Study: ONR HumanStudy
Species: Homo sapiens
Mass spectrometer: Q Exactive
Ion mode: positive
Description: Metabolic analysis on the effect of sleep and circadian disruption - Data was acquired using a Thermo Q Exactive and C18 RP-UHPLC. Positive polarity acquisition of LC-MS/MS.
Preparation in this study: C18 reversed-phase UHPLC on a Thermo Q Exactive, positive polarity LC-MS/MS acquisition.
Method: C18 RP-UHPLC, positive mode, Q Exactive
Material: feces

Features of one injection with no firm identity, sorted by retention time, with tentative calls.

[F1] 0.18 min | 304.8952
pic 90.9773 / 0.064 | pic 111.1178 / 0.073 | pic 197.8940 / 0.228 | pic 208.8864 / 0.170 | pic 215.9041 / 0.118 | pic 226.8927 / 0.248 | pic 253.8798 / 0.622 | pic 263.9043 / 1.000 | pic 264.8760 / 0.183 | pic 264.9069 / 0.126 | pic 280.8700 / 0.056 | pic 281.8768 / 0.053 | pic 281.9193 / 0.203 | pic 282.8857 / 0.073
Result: Reads as inorganic or metal-containing ion. Estimated probability 0.80.

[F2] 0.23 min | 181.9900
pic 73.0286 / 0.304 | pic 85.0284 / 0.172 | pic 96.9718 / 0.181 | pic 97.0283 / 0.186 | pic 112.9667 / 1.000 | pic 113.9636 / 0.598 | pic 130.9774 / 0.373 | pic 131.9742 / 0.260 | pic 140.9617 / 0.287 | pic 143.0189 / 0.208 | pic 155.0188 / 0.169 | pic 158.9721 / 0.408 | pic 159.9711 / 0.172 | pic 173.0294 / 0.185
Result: Reads as inorganic or metal-containing ion. Estimated probability 0.80.

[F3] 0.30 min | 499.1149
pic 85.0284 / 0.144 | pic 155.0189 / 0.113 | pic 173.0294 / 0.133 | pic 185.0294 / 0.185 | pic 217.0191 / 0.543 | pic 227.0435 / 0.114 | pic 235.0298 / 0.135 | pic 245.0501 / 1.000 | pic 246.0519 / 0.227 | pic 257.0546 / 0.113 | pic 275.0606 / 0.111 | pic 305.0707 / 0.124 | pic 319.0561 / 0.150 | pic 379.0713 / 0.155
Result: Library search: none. No confident formula. Neutral losses: C6H12O6 to 319.0561.

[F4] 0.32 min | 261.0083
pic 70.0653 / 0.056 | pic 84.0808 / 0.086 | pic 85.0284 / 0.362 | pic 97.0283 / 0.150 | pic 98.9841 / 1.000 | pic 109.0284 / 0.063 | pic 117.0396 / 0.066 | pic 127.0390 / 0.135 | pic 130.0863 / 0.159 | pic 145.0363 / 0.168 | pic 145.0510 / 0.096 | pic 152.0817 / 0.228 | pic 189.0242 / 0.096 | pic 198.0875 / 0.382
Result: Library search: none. No confident formula.

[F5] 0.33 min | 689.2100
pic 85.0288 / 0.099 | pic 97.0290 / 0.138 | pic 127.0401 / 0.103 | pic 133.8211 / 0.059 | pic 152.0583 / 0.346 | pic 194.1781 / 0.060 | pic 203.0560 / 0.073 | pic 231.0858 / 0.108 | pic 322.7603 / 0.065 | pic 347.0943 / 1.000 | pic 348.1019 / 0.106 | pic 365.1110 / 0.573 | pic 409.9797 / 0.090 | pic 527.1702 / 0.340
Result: C24H42NaO21+; most likely C24H42O21 as [M+Na]+. No structure assigned. Estimated probability 0.77.
Annotated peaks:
- 203.0560 C8H11O6+
- 127.0401 C6H7O3+
- 97.0290 C5H5O2+
- 85.0288 C4H5O2+
Candidates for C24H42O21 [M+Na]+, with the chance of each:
- OCC1OC(OC2C(OC3(COC4(CO)OC(CO)C(O)C4O)OC(CO)C(O)C3O)OC(CO)C(O)C2O)C(O)C(O)C1O (0.18)
- Nystose, OCC1OC(OC2(COC3(COC4(CO)OC(CO)C(O)C4O)OC(CO)C(O)C3O)OC(CO)C(O)C2O)C(O)C(O)C1O (0.08)
- not listed (0.74)

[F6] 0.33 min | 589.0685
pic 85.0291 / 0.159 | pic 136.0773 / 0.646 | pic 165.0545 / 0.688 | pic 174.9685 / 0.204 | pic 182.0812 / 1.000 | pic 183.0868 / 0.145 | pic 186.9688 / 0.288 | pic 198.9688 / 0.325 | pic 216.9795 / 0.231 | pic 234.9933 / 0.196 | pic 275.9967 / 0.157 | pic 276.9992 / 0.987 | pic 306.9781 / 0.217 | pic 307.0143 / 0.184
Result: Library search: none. No confident formula. Small ions: 85.0291 C4H5O2+.

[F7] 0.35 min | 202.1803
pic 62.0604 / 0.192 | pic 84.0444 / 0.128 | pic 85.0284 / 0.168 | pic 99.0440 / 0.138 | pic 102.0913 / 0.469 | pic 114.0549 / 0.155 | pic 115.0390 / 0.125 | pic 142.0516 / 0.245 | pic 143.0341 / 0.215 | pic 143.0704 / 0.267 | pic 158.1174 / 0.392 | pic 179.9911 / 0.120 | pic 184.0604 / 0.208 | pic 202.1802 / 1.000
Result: Best ion formula, uncertain: C11H24NO2+.

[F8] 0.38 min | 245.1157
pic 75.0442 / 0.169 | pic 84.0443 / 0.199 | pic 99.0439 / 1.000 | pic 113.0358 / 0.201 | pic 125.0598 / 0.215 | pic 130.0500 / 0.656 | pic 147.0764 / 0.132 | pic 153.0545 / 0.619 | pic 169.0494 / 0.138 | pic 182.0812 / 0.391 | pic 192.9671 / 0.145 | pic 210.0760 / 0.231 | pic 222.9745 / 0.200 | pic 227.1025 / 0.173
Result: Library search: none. No confident formula. Small ions: 75.0442 C3H7O2+.

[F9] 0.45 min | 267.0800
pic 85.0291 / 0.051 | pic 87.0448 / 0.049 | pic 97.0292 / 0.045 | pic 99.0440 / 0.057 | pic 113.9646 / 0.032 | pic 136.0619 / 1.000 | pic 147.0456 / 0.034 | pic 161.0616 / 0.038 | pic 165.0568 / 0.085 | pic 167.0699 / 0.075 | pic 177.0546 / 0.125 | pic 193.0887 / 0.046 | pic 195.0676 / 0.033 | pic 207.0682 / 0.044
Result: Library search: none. Candidate ion formulas, none certain: C12H15N2O3S+ (score 0.68, explains 77%). If right, neutral C12H14N2O3S, [M+H]+. Under C12H15N2O3S+: assigned ions: 177.0546 C10H9O3+, 167.0699 C9H11O3+, 99.0440 C5H7O2+, 97.0292 C5H5O2+, 87.0448 C4H7O2+, 85.0291 C4H5O2+.

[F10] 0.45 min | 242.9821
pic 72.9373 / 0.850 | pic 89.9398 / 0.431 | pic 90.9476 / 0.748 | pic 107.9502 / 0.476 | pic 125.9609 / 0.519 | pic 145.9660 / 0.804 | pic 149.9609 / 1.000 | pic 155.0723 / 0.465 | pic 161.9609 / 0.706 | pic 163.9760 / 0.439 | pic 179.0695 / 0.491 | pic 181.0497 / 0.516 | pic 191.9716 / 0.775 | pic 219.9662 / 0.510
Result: Reads as inorganic or metal-containing ion. Estimated probability 0.80.

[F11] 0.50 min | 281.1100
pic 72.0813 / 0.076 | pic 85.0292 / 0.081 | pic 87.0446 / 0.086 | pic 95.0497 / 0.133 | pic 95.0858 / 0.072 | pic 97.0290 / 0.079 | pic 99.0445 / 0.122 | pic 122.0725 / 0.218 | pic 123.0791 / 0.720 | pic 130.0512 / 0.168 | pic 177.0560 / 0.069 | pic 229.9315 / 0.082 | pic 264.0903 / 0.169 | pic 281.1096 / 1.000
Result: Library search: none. No confident formula. Small ions: 95.0858 C7H11+, 87.0446 C4H7O2+, 85.0292 C4H5O2+, 72.0813 C4H10N+.

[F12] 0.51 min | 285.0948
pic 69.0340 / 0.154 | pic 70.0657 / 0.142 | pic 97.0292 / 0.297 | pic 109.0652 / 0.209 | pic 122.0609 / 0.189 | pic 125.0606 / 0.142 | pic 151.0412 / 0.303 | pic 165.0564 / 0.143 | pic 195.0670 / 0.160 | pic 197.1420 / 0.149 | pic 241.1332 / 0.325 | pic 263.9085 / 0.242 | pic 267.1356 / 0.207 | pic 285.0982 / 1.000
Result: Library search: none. No confident formula. Neutral losses: C6H8O6 to 109.0652. Small ions: 70.0657 C4H8N+. Often a marker: 70.0657 (proline immonium); isomers are possible.

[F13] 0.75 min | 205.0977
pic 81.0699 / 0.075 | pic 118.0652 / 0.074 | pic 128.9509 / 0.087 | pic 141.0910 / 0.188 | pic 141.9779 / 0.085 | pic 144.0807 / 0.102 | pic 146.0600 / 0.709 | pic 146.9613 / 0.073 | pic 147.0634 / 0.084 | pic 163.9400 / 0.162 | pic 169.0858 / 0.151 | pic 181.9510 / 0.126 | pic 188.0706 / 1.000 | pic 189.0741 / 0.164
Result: C11H13N2O2+; most likely C11H12N2O2 as [M+H]+. No structure assigned. This scan alone may not settle the call. Estimated probability 0.89.
Annotated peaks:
- 188.0706 C11H10NO2+ (NH3 lost)
- 146.0600 C9H8NO+ (C2H5NO lost)
- 144.0807 C10H10N+ (CH3NO2 lost)
- 118.0652 C8H8N+ (C3H5NO2 lost)
- 81.0699 C6H9+
Candidates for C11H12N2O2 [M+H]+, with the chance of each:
- Tryptophan, NC(Cc1c[nH]c2ccccc12)C(=O)O (0.23)
- 2-(1H-indol-3-ylmethylamino)acetic acid, O=C(O)CNCc1c[nH]c2ccccc12 (0.14)
- not listed (0.63)

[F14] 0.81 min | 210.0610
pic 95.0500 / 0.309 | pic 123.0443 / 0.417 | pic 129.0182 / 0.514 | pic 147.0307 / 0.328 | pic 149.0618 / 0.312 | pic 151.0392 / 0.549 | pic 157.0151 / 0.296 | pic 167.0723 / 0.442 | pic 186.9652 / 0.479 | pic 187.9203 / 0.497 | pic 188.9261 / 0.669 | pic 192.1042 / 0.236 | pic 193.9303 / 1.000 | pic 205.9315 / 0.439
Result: Reads as calcium adduct ion (CaC6H18O3S+). Estimated probability 0.50.

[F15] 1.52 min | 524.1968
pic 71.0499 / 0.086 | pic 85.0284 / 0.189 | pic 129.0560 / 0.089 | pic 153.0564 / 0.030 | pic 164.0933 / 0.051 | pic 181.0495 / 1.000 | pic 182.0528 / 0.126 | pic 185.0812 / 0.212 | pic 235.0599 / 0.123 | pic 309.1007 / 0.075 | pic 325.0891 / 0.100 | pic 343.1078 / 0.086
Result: C21H34NO14+; most likely C21H30O14 as [M+NH4]+. No structure assigned. Estimated probability 0.81.
Annotated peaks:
- 235.0599 C12H11O5+
- 185.0812 C9H13O4+
- 181.0495 C9H9O4+
- 164.0933 C6H14NO4+
- 129.0560 C6H9O3+
- 85.0284 C4H5O2+
- 71.0499 C4H7O+

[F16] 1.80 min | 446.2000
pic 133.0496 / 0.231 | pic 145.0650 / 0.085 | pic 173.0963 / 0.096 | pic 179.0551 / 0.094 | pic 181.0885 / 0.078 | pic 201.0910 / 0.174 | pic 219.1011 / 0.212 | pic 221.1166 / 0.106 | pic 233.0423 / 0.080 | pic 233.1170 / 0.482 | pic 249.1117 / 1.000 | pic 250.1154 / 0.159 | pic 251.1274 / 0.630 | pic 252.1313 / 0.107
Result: C20H32NO10+; most likely C20H28O10 as [M+NH4]+. No structure assigned. Estimated probability 0.78.
Annotated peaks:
- 251.1274 C14H19O4+
- 249.1117 C14H17O4+
- 233.1170 C14H17O3+
- 233.0423 C12H9O5+
- 221.1166 C13H17O3+
- 219.1011 C13H15O3+
- 201.0910 C13H13O2+
- 179.0551 C6H11O6+
- 173.0963 C12H13O+
- 145.0650 C10H9O+
- 133.0496 C5H9O4+

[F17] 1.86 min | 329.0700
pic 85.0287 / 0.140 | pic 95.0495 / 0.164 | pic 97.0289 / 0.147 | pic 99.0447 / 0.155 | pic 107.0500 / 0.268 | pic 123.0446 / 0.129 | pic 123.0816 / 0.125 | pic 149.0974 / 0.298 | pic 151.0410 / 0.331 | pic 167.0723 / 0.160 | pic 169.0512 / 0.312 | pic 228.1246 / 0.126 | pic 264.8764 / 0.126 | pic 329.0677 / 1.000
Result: Tentatively Cc1cc(C)nc(NS(=O)(=O)c2ccc(NC=O)cc2)n1 (C13H14N4O3S, [M+Na]+). Likely class: Benzene and substituted derivatives. This ion alone may not settle the call. Estimated probability 0.60.
Annotated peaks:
- 329.0677 precursor
- 149.0974 C10H13O+
- 123.0446 C7H7O2+
- 107.0500 C7H7O+
- 99.0447 C5H7O2+
- 97.0289 C5H5O2+
- 95.0495 C6H7O+
- 85.0287 C4H5O2+

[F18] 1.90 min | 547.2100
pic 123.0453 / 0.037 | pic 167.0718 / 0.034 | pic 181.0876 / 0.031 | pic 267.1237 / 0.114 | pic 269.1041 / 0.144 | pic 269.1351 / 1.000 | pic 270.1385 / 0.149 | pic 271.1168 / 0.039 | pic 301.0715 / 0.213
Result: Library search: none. Candidate ion formulas, none certain: C35H31O6+ (score 0.14, explains 93%); C27H35N2O8S+ (score 0.11, explains 93%).

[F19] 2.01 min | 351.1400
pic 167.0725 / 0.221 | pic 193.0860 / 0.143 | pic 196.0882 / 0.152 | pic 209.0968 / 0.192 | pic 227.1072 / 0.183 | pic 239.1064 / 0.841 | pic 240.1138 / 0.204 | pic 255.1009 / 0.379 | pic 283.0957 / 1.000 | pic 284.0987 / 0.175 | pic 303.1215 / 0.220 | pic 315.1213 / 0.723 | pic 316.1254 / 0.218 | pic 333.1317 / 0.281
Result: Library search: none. No confident formula. Neutral losses: H2O to 333.1317, 2 H2O to 315.1213.

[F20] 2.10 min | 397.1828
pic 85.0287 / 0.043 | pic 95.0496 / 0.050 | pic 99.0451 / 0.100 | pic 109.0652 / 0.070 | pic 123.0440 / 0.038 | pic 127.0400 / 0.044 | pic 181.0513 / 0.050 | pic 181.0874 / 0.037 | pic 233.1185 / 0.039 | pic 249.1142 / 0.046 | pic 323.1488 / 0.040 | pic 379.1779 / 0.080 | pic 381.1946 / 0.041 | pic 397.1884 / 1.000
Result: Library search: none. Candidate ion formulas, none certain: C20H29O8+ (score 0.22, explains 96%). Small ions: 85.0287 C4H5O2+.

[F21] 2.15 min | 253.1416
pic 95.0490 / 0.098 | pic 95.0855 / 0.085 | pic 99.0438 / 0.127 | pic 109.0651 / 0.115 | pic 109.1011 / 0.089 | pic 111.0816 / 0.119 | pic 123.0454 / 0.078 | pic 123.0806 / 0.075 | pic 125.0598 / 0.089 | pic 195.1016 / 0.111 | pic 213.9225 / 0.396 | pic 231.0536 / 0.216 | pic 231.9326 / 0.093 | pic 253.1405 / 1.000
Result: Best ion formula, uncertain: C14H21O4+. This scan alone may not settle the call.

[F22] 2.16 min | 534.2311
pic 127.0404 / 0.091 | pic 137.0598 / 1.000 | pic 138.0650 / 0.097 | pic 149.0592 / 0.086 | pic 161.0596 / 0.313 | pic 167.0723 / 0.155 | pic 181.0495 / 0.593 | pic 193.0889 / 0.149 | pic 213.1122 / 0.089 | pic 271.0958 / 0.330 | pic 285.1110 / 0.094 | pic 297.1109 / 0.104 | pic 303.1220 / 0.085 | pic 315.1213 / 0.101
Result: C27H36NO10+; most likely C27H32O10 as [M+NH4]+. No structure assigned. Estimated probability 0.76.
Annotated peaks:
- 315.1213 C18H19O5+
- 303.1220 C17H19O5+
- 297.1109 C18H17O4+
- 285.1110 C17H17O4+
- 271.0958 C16H15O4+
- 213.1122 C11H17O4+
- 181.0495 C9H9O4+
- 161.0596 C10H9O2+
- 149.0592 C9H9O2+
- 137.0598 C8H9O2+
- 127.0404 C6H7O3+
Candidates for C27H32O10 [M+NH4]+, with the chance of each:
- COc1cc(C(O)C(CO)Oc2ccc(C(O)C(CO)c3ccc(O)c(OC)c3)cc2OC)ccc1O (0.18)
- not listed (0.82)

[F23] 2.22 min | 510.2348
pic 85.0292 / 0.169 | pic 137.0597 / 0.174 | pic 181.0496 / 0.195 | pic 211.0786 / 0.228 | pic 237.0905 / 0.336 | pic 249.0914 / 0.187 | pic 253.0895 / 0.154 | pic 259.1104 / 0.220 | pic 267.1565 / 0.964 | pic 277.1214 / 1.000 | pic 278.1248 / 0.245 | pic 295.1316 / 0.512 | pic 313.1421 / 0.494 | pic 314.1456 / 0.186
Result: C25H36NO10+; most likely C25H32O10 as [M+NH4]+. No structure assigned. This scan alone may not settle the call. Estimated probability 0.88.
Annotated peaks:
- 313.1421 C19H21O4+
- 277.1214 C19H17O2+
- 267.1565 C15H23O4+
- 259.1104 C19H15O+
- 253.0895 C9H17O8+
- 249.0914 C17H13O2+
- 237.0905 C16H13O2+
- 181.0496 C9H9O4+
- 137.0597 C8H9O2+
- 85.0292 C4H5O2+

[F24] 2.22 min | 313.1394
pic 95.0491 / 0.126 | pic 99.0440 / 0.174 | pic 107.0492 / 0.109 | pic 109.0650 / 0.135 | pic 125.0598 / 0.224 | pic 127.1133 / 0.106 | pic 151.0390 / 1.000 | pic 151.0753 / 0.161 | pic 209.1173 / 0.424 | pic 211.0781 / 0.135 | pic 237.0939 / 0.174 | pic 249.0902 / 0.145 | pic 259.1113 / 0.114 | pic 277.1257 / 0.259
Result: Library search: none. Candidate ion formulas, none certain: C12H26O7P+ (score 0.08, explains 90%). Small ions: 127.1133 C8H15O+.

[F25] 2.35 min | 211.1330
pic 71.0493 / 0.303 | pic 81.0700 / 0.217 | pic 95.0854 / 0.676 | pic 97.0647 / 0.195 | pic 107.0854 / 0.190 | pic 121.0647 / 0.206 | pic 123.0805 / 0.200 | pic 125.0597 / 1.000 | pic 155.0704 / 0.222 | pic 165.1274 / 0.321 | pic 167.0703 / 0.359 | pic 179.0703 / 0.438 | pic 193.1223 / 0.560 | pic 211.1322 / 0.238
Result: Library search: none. No confident formula. Neutral losses: H2O to 193.1223, CH2O2 to 165.1274, C4H8 to 155.0704.

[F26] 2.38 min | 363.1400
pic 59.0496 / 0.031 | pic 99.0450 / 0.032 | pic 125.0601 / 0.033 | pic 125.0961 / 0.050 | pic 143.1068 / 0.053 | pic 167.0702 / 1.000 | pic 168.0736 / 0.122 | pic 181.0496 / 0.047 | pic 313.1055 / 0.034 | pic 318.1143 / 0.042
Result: C19H23O7+; most likely C19H22O7 as [M+H]+. No structure assigned. This scan alone may not settle the call. Estimated probability 0.81.
Annotated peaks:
- 181.0496 C9H9O4+
- 167.0702 C9H11O3+
- 143.1068 C8H15O2+

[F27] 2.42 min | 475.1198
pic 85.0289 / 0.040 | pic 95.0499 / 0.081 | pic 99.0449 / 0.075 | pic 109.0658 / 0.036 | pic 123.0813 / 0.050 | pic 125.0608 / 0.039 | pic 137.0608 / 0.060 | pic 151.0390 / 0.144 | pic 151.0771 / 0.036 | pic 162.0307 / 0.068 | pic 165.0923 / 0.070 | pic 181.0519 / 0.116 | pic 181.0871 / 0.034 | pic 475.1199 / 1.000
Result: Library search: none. Candidate ion formulas, none certain: C27H23O6S+ (score 0.11, explains 96%). Small ions: 85.0289 C4H5O2+.

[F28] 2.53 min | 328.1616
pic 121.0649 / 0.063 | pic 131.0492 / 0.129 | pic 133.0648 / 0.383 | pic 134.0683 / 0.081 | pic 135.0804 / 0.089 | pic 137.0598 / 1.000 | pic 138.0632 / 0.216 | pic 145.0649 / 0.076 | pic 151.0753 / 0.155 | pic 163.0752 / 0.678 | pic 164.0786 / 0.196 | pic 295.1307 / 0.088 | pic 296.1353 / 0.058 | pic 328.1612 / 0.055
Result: Best ion formula, uncertain: C20H23O4+. What was isolated is the M+1 isotope of that ion. Estimated probability 0.79.

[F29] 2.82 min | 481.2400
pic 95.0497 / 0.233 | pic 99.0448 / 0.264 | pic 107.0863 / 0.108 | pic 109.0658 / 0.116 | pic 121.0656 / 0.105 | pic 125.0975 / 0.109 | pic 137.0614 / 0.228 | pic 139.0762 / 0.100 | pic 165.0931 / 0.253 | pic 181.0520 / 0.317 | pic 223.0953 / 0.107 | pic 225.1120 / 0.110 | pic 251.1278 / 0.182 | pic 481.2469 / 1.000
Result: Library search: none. Candidate ion formulas, none certain: C29H37O4S+ (score 0.09, explains 96%). Small ions: 107.0863 C8H11+.
